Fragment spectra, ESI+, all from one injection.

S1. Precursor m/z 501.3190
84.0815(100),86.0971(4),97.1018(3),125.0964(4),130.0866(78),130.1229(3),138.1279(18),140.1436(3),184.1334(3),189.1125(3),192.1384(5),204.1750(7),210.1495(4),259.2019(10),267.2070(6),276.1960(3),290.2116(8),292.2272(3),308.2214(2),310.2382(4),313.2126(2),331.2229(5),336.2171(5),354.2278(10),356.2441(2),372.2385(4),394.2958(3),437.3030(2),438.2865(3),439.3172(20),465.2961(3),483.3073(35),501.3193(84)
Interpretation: Small ions: 138.1279 C9H16N+, 84.0815 C5H10N+. Candidate ion formulas, none certain: C25H45N2O8+ (100% of fragment height). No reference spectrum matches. RT = 5.2 min

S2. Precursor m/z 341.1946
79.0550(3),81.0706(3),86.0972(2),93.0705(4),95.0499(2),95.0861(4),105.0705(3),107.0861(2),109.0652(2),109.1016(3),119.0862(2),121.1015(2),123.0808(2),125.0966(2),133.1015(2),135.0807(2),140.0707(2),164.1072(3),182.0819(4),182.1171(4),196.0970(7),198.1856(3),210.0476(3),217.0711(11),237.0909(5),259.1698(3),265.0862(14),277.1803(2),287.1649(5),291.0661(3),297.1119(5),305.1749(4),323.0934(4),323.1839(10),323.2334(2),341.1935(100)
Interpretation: Precursor loses H2O to 323.1839, 2 H2O to 305.1749, 3 H2O to 287.1649, CH2O2 + H2O to 277.1803. Small ions: 133.1015 C10H13+, 125.0966 C8H13O+, 121.1015 C9H13+, 119.0862 C9H11+, 109.1016 C8H13+, 109.0652 C7H9O+, 107.0861 C8H11+, 105.0705 C8H9+, 95.0861 C7H11+, 95.0499 C6H7O+, 93.0705 C7H9+, 86.0972 C5H12N+, 81.0706 C6H9+, 79.0550 C6H7+. No confident formula. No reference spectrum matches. RT = 5.2 min

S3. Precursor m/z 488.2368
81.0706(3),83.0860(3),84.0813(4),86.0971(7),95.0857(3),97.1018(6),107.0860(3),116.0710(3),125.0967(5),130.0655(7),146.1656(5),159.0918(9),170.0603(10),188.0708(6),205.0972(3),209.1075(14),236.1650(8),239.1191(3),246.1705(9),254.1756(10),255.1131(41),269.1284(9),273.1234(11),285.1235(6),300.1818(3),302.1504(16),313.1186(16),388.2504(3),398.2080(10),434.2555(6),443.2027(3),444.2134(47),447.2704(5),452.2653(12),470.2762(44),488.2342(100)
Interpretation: Small ions: 159.0918 C10H11N2+, 146.1656 C7H20N3+, 130.0655 C9H8N+, 125.0967 C8H13O+, 116.0710 C5H10NO2+, 107.0860 C8H11+, 97.1018 C7H13+, 95.0857 C7H11+, 86.0971 C5H12N+, 84.0813 C5H10N+, 83.0860 C6H11+, 81.0706 C6H9+. No confident formula. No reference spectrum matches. RT = 5.2 min

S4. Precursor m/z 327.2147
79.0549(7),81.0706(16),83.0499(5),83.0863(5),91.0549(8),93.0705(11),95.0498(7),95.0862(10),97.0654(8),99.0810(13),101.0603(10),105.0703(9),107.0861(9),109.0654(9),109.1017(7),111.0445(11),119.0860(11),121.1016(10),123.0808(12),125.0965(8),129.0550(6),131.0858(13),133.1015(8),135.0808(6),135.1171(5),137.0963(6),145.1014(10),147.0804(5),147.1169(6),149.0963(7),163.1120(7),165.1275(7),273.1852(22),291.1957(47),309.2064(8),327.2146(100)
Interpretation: Small ions: 147.1169 C11H15+, 145.1014 C11H13+, 135.1171 C10H15+, 133.1015 C10H13+, 131.0858 C10H11+, 121.1016 C9H13+, 119.0860 C9H11+, 111.0445 C6H7O2+, 109.1017 C8H13+, 109.0654 C7H9O+, 107.0861 C8H11+, 105.0703 C8H9+, 101.0603 C5H9O2+, 99.0810 C6H11O+, 97.0654 C6H9O+, 95.0862 C7H11+, 95.0498 C6H7O+, 93.0705 C7H9+, 91.0549 C7H7+, 83.0863 C6H11+, 83.0499 C5H7O+, 81.0706 C6H9+, 79.0549 C6H7+. No confident formula. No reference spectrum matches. RT = 5.2 min

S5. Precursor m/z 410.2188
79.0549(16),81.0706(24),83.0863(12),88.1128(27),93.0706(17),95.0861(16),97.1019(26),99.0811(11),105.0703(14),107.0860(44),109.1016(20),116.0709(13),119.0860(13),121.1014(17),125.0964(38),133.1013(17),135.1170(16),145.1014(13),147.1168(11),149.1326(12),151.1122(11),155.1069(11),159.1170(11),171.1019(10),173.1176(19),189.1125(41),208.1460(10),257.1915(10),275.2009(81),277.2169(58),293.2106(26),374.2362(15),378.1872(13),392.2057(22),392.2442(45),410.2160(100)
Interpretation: Small ions: 159.1170 C12H15+, 149.1326 C11H17+, 147.1168 C11H15+, 145.1014 C11H13+, 135.1170 C10H15+, 133.1013 C10H13+, 121.1014 C9H13+, 119.0860 C9H11+, 116.0709 C5H10NO2+, 109.1016 C8H13+, 107.0860 C8H11+, 105.0703 C8H9+, 99.0811 C6H11O+, 97.1019 C7H13+, 95.0861 C7H11+, 93.0706 C7H9+, 88.1128 C5H14N+, 83.0863 C6H11+, 81.0706 C6H9+, 79.0549 C6H7+. No confident formula. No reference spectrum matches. RT = 5.3 min

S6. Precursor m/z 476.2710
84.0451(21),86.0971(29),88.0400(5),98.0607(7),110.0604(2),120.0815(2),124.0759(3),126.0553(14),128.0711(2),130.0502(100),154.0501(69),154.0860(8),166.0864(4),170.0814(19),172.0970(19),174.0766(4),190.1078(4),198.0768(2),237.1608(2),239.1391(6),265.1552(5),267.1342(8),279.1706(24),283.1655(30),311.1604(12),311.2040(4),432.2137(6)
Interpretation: Small ions: 130.0502 C5H8NO3+, 98.0607 C5H8NO+, 88.0400 C3H6NO2+, 86.0971 C5H12N+, 84.0451 C4H6NO+. No confident formula. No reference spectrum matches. RT = 5.3 min

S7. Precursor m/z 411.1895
89.1080(3),117.0340(3),145.0286(25) C9H5O2+,147.0443(36) C9H7O2+ coumaroyl acylium,177.0549(100) C10H9O3+ feruloyl acylium,218.1179(7) C13H16NO2+,235.1444(28) C13H19N2O2+,248.1286(4),265.1549(24) C14H21N2O3+,298.1401(7),349.2349(2),367.1151(3),393.2255(6),393.2756(2),411.1956(8) C23H27N2O5+ (precursor)
Interpretation: [M+H]+ of C23H26N2O5, probably COc1cc(C=CC(=O)NCCCCNC(=O)C=Cc2ccc(O)cc2)ccc1O. Likely class: Cinnamic acids and derivatives. RT = 5.3 min.
Candidates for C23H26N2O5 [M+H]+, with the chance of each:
COc1cc(C=CC(=O)NCCCCNC(=O)C=Cc2ccc(O)cc2)ccc1O: 0.72
Coumaroyl feruloylputrescine, COc1cc(C=CC(=O)N(CCCCN)C(=O)C=Cc2ccc(O)cc2)ccc1O: 0.04
something else: 0.24

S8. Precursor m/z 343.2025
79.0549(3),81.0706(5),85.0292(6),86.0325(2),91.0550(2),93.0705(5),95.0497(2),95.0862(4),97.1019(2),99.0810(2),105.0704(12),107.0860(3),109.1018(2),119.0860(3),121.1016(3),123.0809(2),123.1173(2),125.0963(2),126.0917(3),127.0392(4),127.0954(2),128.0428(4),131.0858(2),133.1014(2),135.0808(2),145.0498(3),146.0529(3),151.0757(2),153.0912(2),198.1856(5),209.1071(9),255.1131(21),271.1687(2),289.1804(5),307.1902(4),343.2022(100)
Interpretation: Small ions: 133.1014 C10H13+, 131.0858 C10H11+, 123.1173 C9H15+, 123.0809 C8H11O+, 121.1016 C9H13+, 119.0860 C9H11+, 109.1018 C8H13+, 107.0860 C8H11+, 105.0704 C8H9+, 99.0810 C6H11O+, 97.1019 C7H13+, 95.0862 C7H11+, 95.0497 C6H7O+, 93.0705 C7H9+, 91.0550 C7H7+, 85.0292 C4H5O2+, 81.0706 C6H9+, 79.0549 C6H7+. Candidate ion formulas, none certain: C20H27N2O3+ (79% of fragment height). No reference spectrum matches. RT = 5.3 min

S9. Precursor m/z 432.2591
81.0706(5) C6H9+,86.0971(4) C5H12N+,93.0705(4),97.1018(7) C7H13+,107.0860(7) C8H11+,120.0659(8) C4H10NO3+,121.1015(6) C9H13+,125.0964(9) C8H13O+,128.0708(4) C6H10NO2+,130.1229(4) C7H16NO+,135.0808(4) C9H11O+,135.1168(4),145.1014(5) C11H13+,146.0814(14) C6H12NO3+,149.0964(8) C10H13O+,153.0912(5) C9H13O2+,163.1119(8) C11H15O+,166.1231(9) C10H16NO+,170.1178(24) C9H16NO2+,173.0961(6) C12H13O+,182.1542(16) C11H20NO+,184.1335(67) C10H18NO2+,191.1068(8) C12H15O2+,208.1334(9) C12H18NO2+,209.1173(6) C12H17O3+,226.1440(33) C12H20NO3+,227.1277(11) C12H19O4+,244.1548(9) C12H22NO4+,262.1651(12) C12H24NO5+,336.2172(13) C19H30NO4+ (C2H8O4 lost),354.2278(15) C19H32NO5+ (C2H6O3 lost),360.2175(4) C21H30NO4+ (H8O4 lost),378.2279(23) C21H32NO5+ (3 H2O lost),387.3009(5),396.2382(100) C21H34NO6+ (2 H2O lost),414.2466(57)
Interpretation: Ion formula probably C21H38NO8+. The call may need more than this one scan. RT = 5.4 min

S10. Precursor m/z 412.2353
79.0549(7) C6H7+,81.0706(36) C6H9+,83.0863(11) C6H11+,91.0548(6) C7H7+,93.0705(12) C7H9+,95.0861(39) C7H11+,97.1017(23) C7H13+,99.0810(19) C6H11O+,105.0705(8) C8H9+,107.0860(12) C8H11+,109.1017(19) C8H13+,119.0859(8) C9H11+,121.1016(10) C9H13+,123.1172(13) C9H15+,125.0965(28) C8H13O+,133.1012(10) C10H13+,135.1170(11) C10H15+,137.1329(11) C10H17+,147.1170(7) C11H15+,149.1327(11) C11H17+,151.1120(18) C10H15O+,161.1327(18) C12H17+,163.1121(12) C11H15O+,171.1018(12) C9H15O3+,173.1329(9) C13H17+,179.1433(15) C12H19O+,189.1123(49) C9H17O4+,195.1384(6) C12H19O2+,196.1315(7),241.1953(9),259.2057(11),277.2166(100),279.2321(88),295.2271(24),324.2538(16),394.2173(8)
Interpretation: Ion formula probably C18H38NO7S+. RT = 5.4 min

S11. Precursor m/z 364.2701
79.0549(39) C6H7+,81.0705(64) C6H9+,83.0498(47) C5H7O+,83.0862(27) C6H11+,91.0548(21) C7H7+,93.0705(64) C7H9+,95.0861(53) C7H11+,97.0653(14) C6H9O+,99.0810(33) C6H11O+,105.0703(14) C8H9+,107.0860(28) C8H11+,109.1016(16) C8H13+,111.0809(18) C7H11O+,121.1015(21) C9H13+,125.0964(15) C8H13O+,131.0857(15) C10H11+,133.1014(42) C10H13+,135.1170(34) C10H15+,139.1119(49) C9H15O+,147.1169(24) C11H15+,149.1326(32) C11H17+,153.1275(95) C10H17O+,157.1013(19) C12H13+,159.1018(25) C8H15O3+,159.1169(27) C12H15+,161.0963(18) C11H13O+,163.1118(14) C11H15O+,175.0966(18) C8H15O4+,175.1120(26) C12H15O+,177.1275(53) C12H17O+,193.1225(49) C12H17O2+,207.1381(16),211.1329(17),257.1901(23),275.2008(100) C18H27O2+ (H11NO4 lost),293.2112(61) C18H29O3+ (H9NO3 lost)
Interpretation: Tentatively the lipid FA 18:1;O4 (C18H34O6, [M+NH4]+). RT = 5.4 min

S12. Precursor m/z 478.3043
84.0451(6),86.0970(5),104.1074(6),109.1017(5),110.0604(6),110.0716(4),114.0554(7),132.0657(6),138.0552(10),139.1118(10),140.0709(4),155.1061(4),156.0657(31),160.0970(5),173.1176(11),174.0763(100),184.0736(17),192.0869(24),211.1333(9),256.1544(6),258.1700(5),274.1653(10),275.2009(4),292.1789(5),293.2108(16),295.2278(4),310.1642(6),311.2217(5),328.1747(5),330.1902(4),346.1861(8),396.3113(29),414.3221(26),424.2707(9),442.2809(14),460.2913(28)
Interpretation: Candidate ion formulas, none certain: C23H44NO9+ (95% of fragment height). If right, neutral C23H43NO9, [M+H]+. Assuming C23H44NO9+: fragments: 460.2913 C23H42NO8+, 442.2809 C23H40NO7+, 424.2707 C23H38NO6+, 346.1861 C16H28NO7+, 330.1902 C16H28NO6+, 311.2217 C18H31O4+, 295.2278 C18H31O3+, 274.1653 C13H24NO5+, 258.1700 C13H24NO4+, 256.1544 C13H22NO4+, 211.1333 C12H19O3+, 192.0869 C7H14NO5+, 174.0763 C7H12NO4+, 173.1176 C9H17O3+, 160.0970 C7H14NO3+, 156.0657 C7H10NO3+, 155.1061 C9H15O2+, 139.1118 C9H15O+, 138.0552 C7H8NO2+, 132.0657 C5H10NO3+, 114.0554 C5H8NO2+, 110.0604 C6H8NO+, 109.1017 C8H13+, 104.1074 C5H14NO+, 86.0970 C5H12N+, 84.0451 C4H6NO+. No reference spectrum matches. RT = 5.4 min

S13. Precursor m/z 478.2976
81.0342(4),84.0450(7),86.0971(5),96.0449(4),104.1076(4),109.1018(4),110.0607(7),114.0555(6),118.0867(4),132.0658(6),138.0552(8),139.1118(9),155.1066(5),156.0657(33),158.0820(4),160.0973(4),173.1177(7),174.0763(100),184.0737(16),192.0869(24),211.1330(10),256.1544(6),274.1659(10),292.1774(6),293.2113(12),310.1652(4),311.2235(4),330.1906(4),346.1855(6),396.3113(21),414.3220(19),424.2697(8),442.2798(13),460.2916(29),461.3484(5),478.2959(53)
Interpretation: Small ions: 132.0658 C5H10NO3+, 114.0555 C5H8NO2+, 110.0607 C6H8NO+, 86.0971 C5H12N+, 84.0450 C4H6NO+. No confident formula. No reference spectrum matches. RT = 5.4 min

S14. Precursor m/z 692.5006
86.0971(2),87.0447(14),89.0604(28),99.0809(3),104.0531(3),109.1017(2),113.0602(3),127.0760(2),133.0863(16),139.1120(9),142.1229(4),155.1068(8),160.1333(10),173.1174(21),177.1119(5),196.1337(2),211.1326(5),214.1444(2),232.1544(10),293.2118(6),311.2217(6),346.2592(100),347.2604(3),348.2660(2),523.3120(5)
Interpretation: Small ions: 89.0604 C4H9O2+, 87.0447 C4H7O2+. No confident formula. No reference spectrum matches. RT = 5.5 min

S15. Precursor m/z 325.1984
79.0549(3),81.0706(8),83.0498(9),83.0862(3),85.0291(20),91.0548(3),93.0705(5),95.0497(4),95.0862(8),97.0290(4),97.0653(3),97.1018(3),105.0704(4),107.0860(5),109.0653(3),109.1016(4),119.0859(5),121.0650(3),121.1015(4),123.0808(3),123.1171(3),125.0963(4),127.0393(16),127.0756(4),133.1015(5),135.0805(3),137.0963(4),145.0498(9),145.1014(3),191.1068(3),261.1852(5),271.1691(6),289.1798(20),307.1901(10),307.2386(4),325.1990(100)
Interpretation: Small ions: 145.1014 C11H13+, 133.1015 C10H13+, 123.1171 C9H15+, 121.1015 C9H13+, 119.0859 C9H11+, 109.1016 C8H13+, 109.0653 C7H9O+, 107.0860 C8H11+, 105.0704 C8H9+, 97.1018 C7H13+, 97.0653 C6H9O+, 97.0290 C5H5O2+, 95.0862 C7H11+, 95.0497 C6H7O+, 93.0705 C7H9+, 91.0548 C7H7+, 85.0291 C4H5O2+, 83.0862 C6H11+, 83.0498 C5H7O+, 81.0706 C6H9+, 79.0549 C6H7+. Candidate ion formulas, none certain: C16H30NaO5+ (96% of fragment height). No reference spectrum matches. RT = 5.5 min

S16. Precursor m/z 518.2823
84.0816(3),86.0971(10) C5H12N+,103.0395(6) C4H7O3+,104.1075(100) C5H14NO+,146.9820(18) C2H5NaO4P+,206.0556(3),317.2093(4),335.2195(36) C18H32NaO4+,459.2125(14) C20H37NaO8P+ (C3H9N lost),518.2879(16) C23H46NNaO8P+ (precursor)
Interpretation: Likely formula C23H46NO8P ([M+Na]+, ion C23H46NNaO8P+). Likely class: Glycerophospholipids. A better scan would help confirm this. RT = 5.5 min

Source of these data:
Source: Mus musculus
Acquired on: Q Exactive
Study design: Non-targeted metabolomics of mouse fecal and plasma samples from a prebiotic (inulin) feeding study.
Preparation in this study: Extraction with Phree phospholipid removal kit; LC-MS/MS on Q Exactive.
Run details: extract: Phree phospholipid removal kit; material: feces; treatment: inulin prebiotic
Data set: Plasma and Fecal Samples
